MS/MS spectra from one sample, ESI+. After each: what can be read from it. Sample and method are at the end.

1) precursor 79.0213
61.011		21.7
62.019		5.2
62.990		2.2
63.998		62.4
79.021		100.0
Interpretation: [M+H]+ of C2H6OS: Dimethyl sulfoxide, C[S+](C)[O-]. Retention time: 15.4 min.
Ranked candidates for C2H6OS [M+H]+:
  Dimethyl sulfoxide, C[S+](C)[O-] (0.90)
  not listed (0.10)
Fragment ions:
  m/z 79.021 C2H7OS+ precursor
  m/z 61.011 C2H5S+ (H2O lost)

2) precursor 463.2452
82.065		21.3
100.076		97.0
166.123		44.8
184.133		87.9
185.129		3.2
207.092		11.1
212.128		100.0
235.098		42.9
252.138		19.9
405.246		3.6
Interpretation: C25H31N6O3+; most likely C25H30N6O3 as [M+H]+. No structure assigned. This scan alone may not settle the call. Retention time: 15.4 min.
Fragment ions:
  m/z 252.138 C17H18NO+
  m/z 235.098 C14H11N4+
  m/z 212.128 C11H18NO3+
  m/z 207.092 C14H11N2+
  m/z 184.133 C10H18NO2+
  m/z 166.123 C10H16NO+
  m/z 100.076 C5H10NO+
  m/z 82.065 C5H8N+

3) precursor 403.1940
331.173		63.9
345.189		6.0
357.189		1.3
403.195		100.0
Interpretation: C17H32NaO9+; most likely C17H32O9 as [M+Na]+. No structure assigned. Retention time: 15.4 min.
Ranked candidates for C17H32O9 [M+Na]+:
  C=CCOCCOCCOCCOCCOCCOCCOCC(=O)O (0.21)
  C=COCCOCCOCCOCCOCCOCCOCCC(=O)O (0.13)
  C=CC(=O)OCCOCCOCCOCCOCCOCCOCCO (0.04)
  not listed (0.62)
Fragment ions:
  m/z 403.195 C17H32NaO9+ precursor
  m/z 345.189 C15H30NaO7+ (C2H2O2 lost)
  m/z 331.173 C14H28NaO7+ (C3H4O2 lost)

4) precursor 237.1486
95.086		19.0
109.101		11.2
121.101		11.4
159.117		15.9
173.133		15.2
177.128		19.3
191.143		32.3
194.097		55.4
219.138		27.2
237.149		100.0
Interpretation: C14H21O3+; most likely C14H20O3 as [M+H]+. No structure assigned. Retention time: 15.4 min.
Fragment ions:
  m/z 237.149 C14H21O3+ precursor
  m/z 219.138 C14H19O2+ (H2O lost)
  m/z 191.143 C13H19O+ (CH2O2 lost)
  m/z 177.128 C12H17O+ (C2H4O2 lost)
  m/z 173.133 C13H17+ (CH2O2 + H2O lost)
  m/z 159.117 C12H15+ (C2H6O3 lost)
  m/z 121.101 C9H13+
  m/z 109.101 C8H13+
  m/z 95.086 C7H11+

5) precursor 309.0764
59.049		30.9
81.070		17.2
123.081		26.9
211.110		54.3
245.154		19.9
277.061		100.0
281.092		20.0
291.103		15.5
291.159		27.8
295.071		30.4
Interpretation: By mass alone: 123.081 C8H11O+, 81.070 C6H9+, 59.049 C3H7O+. No formula scored well. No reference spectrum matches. Retention time: 15.4 min.

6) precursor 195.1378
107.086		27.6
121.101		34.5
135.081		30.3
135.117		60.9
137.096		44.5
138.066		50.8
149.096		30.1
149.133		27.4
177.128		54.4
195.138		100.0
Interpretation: C12H19O2+; most likely C12H18O2 as [M+H]+. No structure assigned. Retention time: 15.4 min.
Fragment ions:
  m/z 195.138 C12H19O2+ precursor
  m/z 177.128 C12H17O+ (H2O lost)
  m/z 149.133 C11H17+ (CH2O2 lost)
  m/z 149.096 C10H13O+ (C2H6O lost)
  m/z 137.096 C9H13O+ (C3H6O lost)
  m/z 135.117 C10H15+ (C2H4O2 lost)
  m/z 135.081 C9H11O+ (C3H8O lost)
  m/z 121.101 C9H13+ (C3H6O2 lost)
  m/z 107.086 C8H11+ (C4H8O2 lost)

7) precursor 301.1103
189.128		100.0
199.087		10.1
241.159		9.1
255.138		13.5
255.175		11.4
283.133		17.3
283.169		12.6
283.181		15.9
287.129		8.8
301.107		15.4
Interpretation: Candidate ion formulas, none certain: C17H18ClN2O+, score 0.08. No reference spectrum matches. Retention time: 15.4 min.

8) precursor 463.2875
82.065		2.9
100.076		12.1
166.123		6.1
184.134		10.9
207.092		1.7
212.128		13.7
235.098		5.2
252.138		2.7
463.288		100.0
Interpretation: Ion formula C21H44NaO9+; adduct and structure open. This ion alone may not settle the call. Retention time: 15.4 min.

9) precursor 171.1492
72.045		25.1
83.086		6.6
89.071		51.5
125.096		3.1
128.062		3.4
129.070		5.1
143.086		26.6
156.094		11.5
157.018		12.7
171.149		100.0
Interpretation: Tentatively 3-Cyclohexyl-1,1-dimethylurea, CN(C)C(=O)NC1CCCCC1 or a related isomer (C9H18N2O, [M+H]+). Retention time: 15.4 min.
Ranked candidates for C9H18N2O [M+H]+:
  3-Cyclohexyl-1,1-dimethylurea, CN(C)C(=O)NC1CCCCC1 (0.32)
  not listed (0.68)
Fragment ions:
  m/z 171.149 C9H19N2O+ precursor
  m/z 125.096 C8H13O+ (CH6N2 lost)
  m/z 89.071 C3H9N2O+ (C6H10 lost)
  m/z 83.086 C6H11+ (C3H8N2O lost)
  m/z 72.045 C3H6NO+ (C6H13N lost)

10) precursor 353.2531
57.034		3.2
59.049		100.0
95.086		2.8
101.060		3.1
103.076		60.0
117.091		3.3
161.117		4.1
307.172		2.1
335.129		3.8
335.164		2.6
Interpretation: Tentatively CC(O)COC(C)COC(C)COC(C)COC(C)COC(C)O or a related isomer (C17H36O7, [M+H]+). Class: Organooxygen compounds. Retention time: 15.5 min.
Ranked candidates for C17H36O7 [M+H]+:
  CC(O)COC(C)COC(C)COC(C)COC(C)COC(C)O (0.08)
  CC(O)COC(C)COC(C)COC(C)COC(C)COCCO (in silico) (0.08)
  CC(CO)OCC(C)OCC(C)OCC(C)OCC(C)OCCO (in silico) (0.05)
  not listed (0.79)
Fragment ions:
  m/z 161.117 C8H17O3+
  m/z 103.076 C5H11O2+
  m/z 59.049 C3H7O+

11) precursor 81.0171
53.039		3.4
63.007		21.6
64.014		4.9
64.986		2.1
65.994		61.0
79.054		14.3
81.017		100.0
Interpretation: Precursor loses H2O to 63.007. No formula scored well. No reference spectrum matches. Retention time: 15.5 min.

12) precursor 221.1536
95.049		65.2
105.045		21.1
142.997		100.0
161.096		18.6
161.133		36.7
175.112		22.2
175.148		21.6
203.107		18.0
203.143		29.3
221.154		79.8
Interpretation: Ion formula C14H21O2+; adduct and structure open. Retention time: 15.5 min.
Fragment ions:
  m/z 221.154 C14H21O2+ precursor
  m/z 203.143 C14H19O+ (H2O lost)
  m/z 175.148 C13H19+ (CH2O2 lost)
  m/z 175.112 C12H15O+ (C2H6O lost)
  m/z 161.133 C12H17+ (C2H4O2 lost)
  m/z 161.096 C11H13O+ (C3H8O lost)
  m/z 95.049 C6H7O+

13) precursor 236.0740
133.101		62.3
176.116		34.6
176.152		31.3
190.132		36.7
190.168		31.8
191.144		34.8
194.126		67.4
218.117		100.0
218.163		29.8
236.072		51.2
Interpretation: Tentative composition C12H14NO2S+. This ion alone may not settle the call. Retention time: 15.5 min.

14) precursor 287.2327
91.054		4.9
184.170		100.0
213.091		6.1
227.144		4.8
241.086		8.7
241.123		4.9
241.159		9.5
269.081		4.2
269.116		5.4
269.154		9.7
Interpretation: [M+H]+ of C15H30N2O3; best candidate, uncertain: carboxymethyl-dimethyl-[3-(octanoylamino)propyl]azanium, CCCCCCCC(=O)NCCC[N+](C)(C)CC(=O)[O-]. This ion alone may not settle the call. Retention time: 15.5 min.
Fragment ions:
  m/z 184.170 C11H22NO+
  m/z 91.054 C7H7+

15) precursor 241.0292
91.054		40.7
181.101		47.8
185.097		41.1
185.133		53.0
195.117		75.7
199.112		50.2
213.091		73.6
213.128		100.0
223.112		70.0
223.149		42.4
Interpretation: Ion formula C12H10NaO2S+; adduct and structure open. This ion alone may not settle the call. Retention time: 15.5 min.

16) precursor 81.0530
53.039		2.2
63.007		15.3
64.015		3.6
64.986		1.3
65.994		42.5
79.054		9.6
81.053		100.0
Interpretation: Tentative composition C5H6N+. What was isolated is the M+1 isotope of that ion. Retention time: 15.5 min.

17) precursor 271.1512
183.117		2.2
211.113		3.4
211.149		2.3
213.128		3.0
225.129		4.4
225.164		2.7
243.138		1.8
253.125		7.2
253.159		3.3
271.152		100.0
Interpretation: No formula scored well. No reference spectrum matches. Retention time: 15.6 min.

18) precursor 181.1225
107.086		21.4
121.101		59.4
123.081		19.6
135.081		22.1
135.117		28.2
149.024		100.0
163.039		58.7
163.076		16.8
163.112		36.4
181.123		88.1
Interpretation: Ion formula C11H17O2+; adduct and structure open. Retention time: 15.6 min.
Fragment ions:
  m/z 181.123 C11H17O2+ precursor
  m/z 163.112 C11H15O+ (H2O lost)
  m/z 135.117 C10H15+ (CH2O2 lost)
  m/z 135.081 C9H11O+ (C2H6O lost)
  m/z 123.081 C8H11O+ (C3H6O lost)
  m/z 121.101 C9H13+ (C2H4O2 lost)
  m/z 107.086 C8H11+ (C3H6O2 lost)

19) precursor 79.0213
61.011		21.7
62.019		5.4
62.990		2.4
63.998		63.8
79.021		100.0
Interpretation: [M+H]+ of C2H6OS: Dimethyl sulfoxide, C[S+](C)[O-]. Retention time: 15.6 min.
Ranked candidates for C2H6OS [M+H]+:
  Dimethyl sulfoxide, C[S+](C)[O-] (0.90)
  not listed (0.10)
Fragment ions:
  m/z 79.021 C2H7OS+ precursor
  m/z 61.011 C2H5S+ (H2O lost)

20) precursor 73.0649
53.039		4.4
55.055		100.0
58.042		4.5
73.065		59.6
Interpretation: C4H9O+; most likely C4H8O as [M+H]+. No structure assigned. Class: Organooxygen compounds. Retention time: 15.6 min.
Ranked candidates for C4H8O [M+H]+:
  Butanone, CCC(C)=O (0.47)
  2-methylpropanal, CC(C)C=O (0.11)
  not listed (0.42)
Fragment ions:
  m/z 73.065 C4H9O+ precursor
  m/z 55.055 C4H7+ (H2O lost)

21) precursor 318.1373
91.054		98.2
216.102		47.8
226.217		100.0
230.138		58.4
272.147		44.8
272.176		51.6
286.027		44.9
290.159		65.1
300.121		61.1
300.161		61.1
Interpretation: By mass alone: 91.054 C7H7+. Often a marker: 91.054 (benzyl or tropylium); isomers are possible. No formula scored well. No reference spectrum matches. Retention time: 15.6 min.

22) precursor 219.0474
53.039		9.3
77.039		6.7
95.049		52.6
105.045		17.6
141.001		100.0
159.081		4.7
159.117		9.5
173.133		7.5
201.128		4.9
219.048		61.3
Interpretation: [M+H]+ of C12H10O2S, probably Diphenylsulfone, O=S(=O)(c1ccccc1)c1ccccc1. Class: Benzene and substituted derivatives. Retention time: 15.6 min.
Ranked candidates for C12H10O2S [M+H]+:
  Diphenylsulfone, O=S(=O)(c1ccccc1)c1ccccc1 (0.78)
  not listed (0.22)
Fragment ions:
  m/z 219.048 C12H11O2S+ precursor
  m/z 159.081 C11H11O+ (COS lost)
  m/z 141.001 C6H5O2S+ (piece *S(=O)(=O)c1ccccc1)
  m/z 95.049 C6H7O+
  m/z 77.039 C6H5+ phenyl
  m/z 53.039 C4H5+

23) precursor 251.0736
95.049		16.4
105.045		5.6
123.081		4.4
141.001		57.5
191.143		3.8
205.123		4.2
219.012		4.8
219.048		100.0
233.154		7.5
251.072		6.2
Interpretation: Tentative composition C13H15O3S+. Retention time: 15.6 min.
Fragment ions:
  m/z 251.072 C13H15O3S+ precursor
  m/z 219.048 C12H11O2S+ (CH4O lost)
  m/z 141.001 C6H5O2S+
  m/z 123.081 C8H11O+
  m/z 95.049 C6H7O+

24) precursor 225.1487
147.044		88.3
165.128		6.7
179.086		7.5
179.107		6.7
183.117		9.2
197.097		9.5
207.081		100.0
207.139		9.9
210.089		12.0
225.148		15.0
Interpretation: C13H21O3+; most likely C13H20O3 as [M+H]+. No structure assigned. Much of the strong signal is not assigned to this ion. Retention time: 15.7 min.

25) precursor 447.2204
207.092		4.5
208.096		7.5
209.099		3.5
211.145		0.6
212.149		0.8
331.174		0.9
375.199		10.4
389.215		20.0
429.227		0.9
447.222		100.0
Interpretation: C19H36NaO10+; most likely C19H36O10 as [M+Na]+. No structure assigned. This scan alone may not settle the call. Retention time: 15.7 min.
Ranked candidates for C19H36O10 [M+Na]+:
  C=COCCOCCOCCOCCOCCOCCOCCOCCC(=O)O (0.23)
  not listed (0.77)
Fragment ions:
  m/z 447.222 C19H36NaO10+ precursor
  m/z 389.215 C17H34NaO8+ (C2H2O2 lost)
  m/z 375.199 C16H32NaO8+ (C3H4O2 lost)
  m/z 331.174 C14H28NaO7+

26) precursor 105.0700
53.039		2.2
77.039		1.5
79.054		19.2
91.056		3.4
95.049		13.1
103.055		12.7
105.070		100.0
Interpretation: Ion formula C8H9+; adduct and structure open. Retention time: 15.7 min.

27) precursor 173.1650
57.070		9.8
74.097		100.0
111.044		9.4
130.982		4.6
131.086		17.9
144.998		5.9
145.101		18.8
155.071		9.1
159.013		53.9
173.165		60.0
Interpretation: Tentative composition C9H21N2O+. This spectrum alone may not be enough to confirm it. Retention time: 15.7 min.
Ranked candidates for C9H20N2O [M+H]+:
  N,N'-Dibutylurea, CCCCNC(=O)NCCCC (0.19)
  not listed (0.81)
Fragment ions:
  m/z 173.165 C9H21N2O+ precursor
  m/z 74.097 C4H12N+ (C5H9NO lost)
  m/z 57.070 C4H9+

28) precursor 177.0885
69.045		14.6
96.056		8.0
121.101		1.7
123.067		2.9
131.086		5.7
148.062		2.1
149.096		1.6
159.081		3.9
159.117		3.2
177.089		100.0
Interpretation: Ion formula C9H14NaO2+; adduct and structure open. This ion alone may not settle the call. Retention time: 15.7 min.

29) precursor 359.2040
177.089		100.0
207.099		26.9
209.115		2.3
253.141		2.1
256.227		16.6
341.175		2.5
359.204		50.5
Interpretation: Ion formula C14H27N6O5+; adduct and structure open. This scan alone may not settle the call. Retention time: 15.7 min.
Ranked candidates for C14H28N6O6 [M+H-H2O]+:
  COCN(CO)c1nc(N(COC)COC)nc(N(COC)COC)n1 (0.30)
  not listed (0.70)
Fragment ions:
  m/z 359.204 C14H27N6O5+ precursor
  m/z 177.089 C7H9N6+

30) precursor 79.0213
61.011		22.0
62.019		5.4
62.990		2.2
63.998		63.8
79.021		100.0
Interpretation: [M+H]+ of C2H6OS: Dimethyl sulfoxide, C[S+](C)[O-]. Retention time: 15.7 min.
Ranked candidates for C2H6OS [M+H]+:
  Dimethyl sulfoxide, C[S+](C)[O-] (0.90)
  not listed (0.10)
Fragment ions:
  m/z 79.021 C2H7OS+ precursor
  m/z 61.011 C2H5S+ (H2O lost)

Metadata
Acquired on: Q Exactive HF
Preparation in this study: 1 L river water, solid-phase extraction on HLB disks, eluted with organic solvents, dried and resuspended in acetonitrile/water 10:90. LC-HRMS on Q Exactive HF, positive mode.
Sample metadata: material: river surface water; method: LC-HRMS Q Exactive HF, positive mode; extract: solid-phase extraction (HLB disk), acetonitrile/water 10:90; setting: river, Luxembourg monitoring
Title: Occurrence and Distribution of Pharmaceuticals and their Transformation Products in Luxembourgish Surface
